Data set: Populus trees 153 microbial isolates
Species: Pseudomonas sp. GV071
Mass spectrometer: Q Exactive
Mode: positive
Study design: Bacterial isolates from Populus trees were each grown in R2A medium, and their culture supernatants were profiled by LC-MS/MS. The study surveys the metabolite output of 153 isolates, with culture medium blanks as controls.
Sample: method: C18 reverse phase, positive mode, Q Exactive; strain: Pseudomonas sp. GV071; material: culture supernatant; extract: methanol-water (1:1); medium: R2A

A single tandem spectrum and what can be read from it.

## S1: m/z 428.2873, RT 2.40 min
110.0715:236[C5H8N3+] 116.0707:179[C5H10NO2+] 120.0810:275 127.0868:91[C6H11N2O+] 129.1023:999 132.1021:99[C6H14NO2+] 136.0759:236[C8H10NO+] 168.1133:99[C8H14N3O+] 169.1338:214[C9H17N2O+] 171.1129:154[C8H15N2O2+] 173.1287:105[C8H17N2O2+] 183.1495:119[C10H19N2O+] 197.1286:281[C10H17N2O2+] 197.1652:95[C11H21N2O+] 199.1080:221[C9H15N2O3+] 201.1237:194[C9H17N2O3+] 201.1385:115[C13H17N2+] 211.1445:96[C11H19N2O2+] 213.1236:117[C10H17N2O3+] 215.1396:139[C10H19N2O3+] 216.1342:117[C9H18N3O3+] 224.1037:106[C10H14N3O3+] 229.1549:243[C11H21N2O3+] 233.1497:96[C10H21N2O4+] 235.1196:180[C11H15N4O2+] 238.1556:95[C12H20N3O2+] 241.1187:135[C11H17N2O4+] 270.1816:130[C13H24N3O3+] 297.1924:245[C14H25N4O3+] 298.1766:128[C14H24N3O4+] 311.2080:114[C15H27N4O3+] 312.1921:105[C15H26N3O4+] 315.2038:99[C14H27N4O4+] 341.2554:158[C17H33N4O3+ (loss of C3H5NO2)] 369.2503:189[C18H33N4O4+ (loss of C2H5NO)] 428.2863:264[precursor]
Identity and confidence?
Ion formula probably C20H38N5O5+. Confidence 0.81.
